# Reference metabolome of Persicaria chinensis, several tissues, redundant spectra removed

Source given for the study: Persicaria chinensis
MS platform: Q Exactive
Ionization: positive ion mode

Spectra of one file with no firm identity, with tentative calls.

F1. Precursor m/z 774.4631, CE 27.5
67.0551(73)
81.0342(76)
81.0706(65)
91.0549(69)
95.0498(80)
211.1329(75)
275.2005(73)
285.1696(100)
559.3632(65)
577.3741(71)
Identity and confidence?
By mass alone: 95.0498 C6H7O+, 91.0549 C7H7+. Possible markers: 91.0549 (benzyl or tropylium). No formula scored well. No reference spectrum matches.

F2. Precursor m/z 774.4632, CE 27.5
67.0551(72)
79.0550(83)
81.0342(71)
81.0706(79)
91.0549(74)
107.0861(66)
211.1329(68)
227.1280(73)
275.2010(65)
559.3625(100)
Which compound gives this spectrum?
Likely formula C39H64O14 ([M+NH4]+, ion C39H68NO14+).

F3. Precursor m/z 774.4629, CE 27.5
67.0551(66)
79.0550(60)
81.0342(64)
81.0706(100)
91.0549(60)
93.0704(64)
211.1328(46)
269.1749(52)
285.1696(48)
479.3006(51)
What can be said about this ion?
Likely formula C39H64O14 ([M+NH4]+, ion C39H68NO14+).

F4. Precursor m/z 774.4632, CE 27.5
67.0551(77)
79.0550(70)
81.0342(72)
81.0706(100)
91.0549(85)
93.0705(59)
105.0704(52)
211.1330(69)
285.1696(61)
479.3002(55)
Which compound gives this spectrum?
Likely formula C39H64O14 ([M+NH4]+, ion C39H68NO14+).

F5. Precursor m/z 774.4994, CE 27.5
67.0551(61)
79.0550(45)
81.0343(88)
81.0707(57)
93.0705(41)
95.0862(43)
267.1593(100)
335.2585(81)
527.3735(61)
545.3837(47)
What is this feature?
By mass alone: 95.0862 C7H11+, 93.0705 C7H9+. No formula scored well. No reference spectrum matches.

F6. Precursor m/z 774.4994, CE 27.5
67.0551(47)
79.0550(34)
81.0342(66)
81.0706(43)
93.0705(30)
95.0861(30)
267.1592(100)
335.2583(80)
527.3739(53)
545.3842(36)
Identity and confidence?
By mass alone: 95.0861 C7H11+, 93.0705 C7H9+. No formula scored well. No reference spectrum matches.

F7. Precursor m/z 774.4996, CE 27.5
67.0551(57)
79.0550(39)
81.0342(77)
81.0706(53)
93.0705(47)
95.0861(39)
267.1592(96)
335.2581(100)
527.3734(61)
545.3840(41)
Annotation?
By mass alone: 95.0861 C7H11+, 93.0705 C7H9+. No formula scored well. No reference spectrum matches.

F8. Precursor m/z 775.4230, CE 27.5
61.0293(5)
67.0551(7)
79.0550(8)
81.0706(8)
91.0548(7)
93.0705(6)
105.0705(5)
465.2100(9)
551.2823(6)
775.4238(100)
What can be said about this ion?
By mass alone: 105.0705 C8H9+, 93.0705 C7H9+, 91.0548 C7H7+. Possible markers: 91.0548 (benzyl or tropylium). No formula scored well. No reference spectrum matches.

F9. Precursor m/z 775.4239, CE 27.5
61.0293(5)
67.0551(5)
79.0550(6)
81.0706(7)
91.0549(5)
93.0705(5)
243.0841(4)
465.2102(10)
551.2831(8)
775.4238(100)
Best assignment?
Likely formula C40H64O13 ([M+Na]+, ion C40H64NaO13+).

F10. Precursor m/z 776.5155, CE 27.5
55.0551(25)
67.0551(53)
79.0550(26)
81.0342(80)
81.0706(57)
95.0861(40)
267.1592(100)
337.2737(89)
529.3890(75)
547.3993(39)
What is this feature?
By mass alone: 95.0861 C7H11+. No formula scored well. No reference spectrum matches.

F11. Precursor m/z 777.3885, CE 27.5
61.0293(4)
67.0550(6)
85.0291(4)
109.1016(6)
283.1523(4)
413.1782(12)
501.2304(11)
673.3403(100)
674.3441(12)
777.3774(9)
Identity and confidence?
Best ion formula, uncertain: C35H62NaO17+.

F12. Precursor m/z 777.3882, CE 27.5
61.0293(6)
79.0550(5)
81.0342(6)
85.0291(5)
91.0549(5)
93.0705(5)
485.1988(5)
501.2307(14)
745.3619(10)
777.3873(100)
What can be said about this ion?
Neutral losses: CH4O to 745.3619. By mass alone: 93.0705 C7H9+. No formula scored well. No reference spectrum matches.

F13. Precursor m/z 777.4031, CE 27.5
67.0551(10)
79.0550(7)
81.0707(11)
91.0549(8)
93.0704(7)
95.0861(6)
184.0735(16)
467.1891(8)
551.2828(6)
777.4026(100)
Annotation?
By mass alone: 95.0861 C7H11+, 93.0704 C7H9+, 91.0549 C7H7+. Possible markers: 91.0549 (benzyl or tropylium). No formula scored well. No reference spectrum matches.

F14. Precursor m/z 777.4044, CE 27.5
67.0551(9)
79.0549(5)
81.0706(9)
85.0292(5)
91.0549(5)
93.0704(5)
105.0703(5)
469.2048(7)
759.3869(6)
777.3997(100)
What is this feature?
By mass alone: 105.0703 C8H9+, 93.0704 C7H9+. No formula scored well. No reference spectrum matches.

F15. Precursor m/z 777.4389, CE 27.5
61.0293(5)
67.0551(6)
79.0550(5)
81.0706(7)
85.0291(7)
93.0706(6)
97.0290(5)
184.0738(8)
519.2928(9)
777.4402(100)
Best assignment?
By mass alone: 97.0290 C5H5O2+. No formula scored well. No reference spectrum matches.

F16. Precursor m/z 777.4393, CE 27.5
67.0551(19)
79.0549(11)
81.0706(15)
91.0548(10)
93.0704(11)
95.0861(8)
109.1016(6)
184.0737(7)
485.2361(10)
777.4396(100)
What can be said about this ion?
By mass alone: 95.0861 C7H11+, 93.0704 C7H9+, 91.0548 C7H7+. Possible markers: 91.0548 (benzyl or tropylium). No formula scored well. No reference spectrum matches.

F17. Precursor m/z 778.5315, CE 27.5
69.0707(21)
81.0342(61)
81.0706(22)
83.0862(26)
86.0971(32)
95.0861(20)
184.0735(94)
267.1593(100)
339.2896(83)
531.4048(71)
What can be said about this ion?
By mass alone: 95.0861 C7H11+. No formula scored well. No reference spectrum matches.

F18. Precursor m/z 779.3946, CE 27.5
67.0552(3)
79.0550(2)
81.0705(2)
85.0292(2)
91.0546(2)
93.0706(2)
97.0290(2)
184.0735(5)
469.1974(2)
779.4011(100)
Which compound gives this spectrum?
By mass alone: 97.0290 C5H5O2+, 91.0546 C7H7+. Possible markers: 91.0546 (benzyl or tropylium). No formula scored well. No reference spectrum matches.

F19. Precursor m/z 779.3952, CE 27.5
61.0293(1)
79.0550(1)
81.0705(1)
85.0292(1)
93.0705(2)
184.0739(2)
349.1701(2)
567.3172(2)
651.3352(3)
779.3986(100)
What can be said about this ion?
By mass alone: 93.0705 C7H9+, 81.0705 C6H9+. No formula scored well. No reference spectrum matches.

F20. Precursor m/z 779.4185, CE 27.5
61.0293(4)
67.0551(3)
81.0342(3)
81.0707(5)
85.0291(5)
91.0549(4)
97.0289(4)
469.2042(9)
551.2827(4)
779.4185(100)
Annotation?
By mass alone: 97.0289 C5H5O2+, 91.0549 C7H7+. Possible markers: 91.0549 (benzyl or tropylium). No formula scored well. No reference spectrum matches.

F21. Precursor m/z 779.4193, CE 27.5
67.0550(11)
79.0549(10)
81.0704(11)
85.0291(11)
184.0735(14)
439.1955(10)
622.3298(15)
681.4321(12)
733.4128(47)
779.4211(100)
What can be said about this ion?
Neutral losses: CH2O2 to 733.4128. By mass alone: 81.0704 C6H9+. No formula scored well. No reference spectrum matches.

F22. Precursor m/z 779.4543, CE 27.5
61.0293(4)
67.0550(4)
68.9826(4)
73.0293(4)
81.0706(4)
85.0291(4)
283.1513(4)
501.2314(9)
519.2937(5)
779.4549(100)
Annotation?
Likely formula C40H68O13 ([M+Na]+, ion C40H68NaO13+).

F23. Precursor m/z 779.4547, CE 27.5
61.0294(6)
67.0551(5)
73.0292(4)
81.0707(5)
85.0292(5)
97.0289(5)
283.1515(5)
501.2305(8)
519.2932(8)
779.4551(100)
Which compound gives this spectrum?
Likely formula C40H68O13 ([M+Na]+, ion C40H68NaO13+).

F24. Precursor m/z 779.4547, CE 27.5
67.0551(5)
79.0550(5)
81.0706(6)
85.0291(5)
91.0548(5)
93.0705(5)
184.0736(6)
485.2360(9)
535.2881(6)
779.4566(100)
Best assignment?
By mass alone: 91.0548 C7H7+. Possible markers: 91.0548 (benzyl or tropylium). No formula scored well. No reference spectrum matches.

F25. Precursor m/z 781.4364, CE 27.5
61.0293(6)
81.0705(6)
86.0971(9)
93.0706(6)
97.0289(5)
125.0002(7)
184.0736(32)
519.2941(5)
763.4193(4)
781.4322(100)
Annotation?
By mass alone: 97.0289 C5H5O2+, 86.0971 C5H12N+, 81.0705 C6H9+. No formula scored well. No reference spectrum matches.

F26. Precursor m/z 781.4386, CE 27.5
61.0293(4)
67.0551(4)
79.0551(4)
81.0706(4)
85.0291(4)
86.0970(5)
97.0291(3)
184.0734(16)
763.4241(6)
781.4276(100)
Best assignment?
By mass alone: 86.0970 C5H12N+. No formula scored well. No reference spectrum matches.

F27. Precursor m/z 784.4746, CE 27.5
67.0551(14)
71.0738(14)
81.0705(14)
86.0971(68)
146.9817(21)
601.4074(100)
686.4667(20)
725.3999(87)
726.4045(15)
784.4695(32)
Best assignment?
By mass alone: 81.0705 C6H9+. No formula scored well. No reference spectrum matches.

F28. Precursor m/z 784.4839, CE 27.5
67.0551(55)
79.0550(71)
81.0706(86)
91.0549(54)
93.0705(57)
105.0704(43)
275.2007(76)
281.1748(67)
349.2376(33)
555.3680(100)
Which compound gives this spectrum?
Likely formula C41H66O13 ([M+NH4]+, ion C41H70NO13+).

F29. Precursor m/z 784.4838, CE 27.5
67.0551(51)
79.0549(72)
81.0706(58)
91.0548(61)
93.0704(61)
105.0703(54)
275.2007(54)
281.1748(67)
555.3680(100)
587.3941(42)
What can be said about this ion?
Likely formula C41H66O13 ([M+NH4]+, ion C41H70NO13+).

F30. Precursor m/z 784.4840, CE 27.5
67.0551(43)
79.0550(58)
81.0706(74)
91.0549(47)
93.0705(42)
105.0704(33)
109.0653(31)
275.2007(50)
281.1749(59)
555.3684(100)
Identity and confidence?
Likely formula C41H66O13 ([M+NH4]+, ion C41H70NO13+).

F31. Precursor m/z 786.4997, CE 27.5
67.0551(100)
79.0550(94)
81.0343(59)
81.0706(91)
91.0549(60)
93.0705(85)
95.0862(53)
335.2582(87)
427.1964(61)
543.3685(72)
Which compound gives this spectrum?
Likely formula C41H68O13 ([M+NH4]+, ion C41H72NO13+).

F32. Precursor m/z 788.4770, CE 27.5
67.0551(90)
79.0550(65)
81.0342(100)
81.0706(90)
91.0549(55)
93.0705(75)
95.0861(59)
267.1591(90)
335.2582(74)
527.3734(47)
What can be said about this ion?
By mass alone: 95.0861 C7H11+, 93.0705 C7H9+, 91.0549 C7H7+. Possible markers: 91.0549 (benzyl or tropylium). No formula scored well. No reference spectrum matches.

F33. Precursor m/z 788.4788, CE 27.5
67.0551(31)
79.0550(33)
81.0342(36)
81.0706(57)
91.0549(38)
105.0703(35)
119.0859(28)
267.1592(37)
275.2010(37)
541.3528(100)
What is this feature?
By mass alone: 119.0859 C9H11+, 105.0703 C8H9+, 91.0549 C7H7+. Possible markers: 91.0549 (benzyl or tropylium). No formula scored well. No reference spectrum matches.

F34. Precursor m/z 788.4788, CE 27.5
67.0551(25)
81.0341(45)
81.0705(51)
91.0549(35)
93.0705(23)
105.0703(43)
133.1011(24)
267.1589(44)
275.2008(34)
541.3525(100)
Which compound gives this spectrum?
By mass alone: 133.1011 C10H13+, 105.0703 C8H9+, 91.0549 C7H7+. Possible markers: 91.0549 (benzyl or tropylium). No formula scored well. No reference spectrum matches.
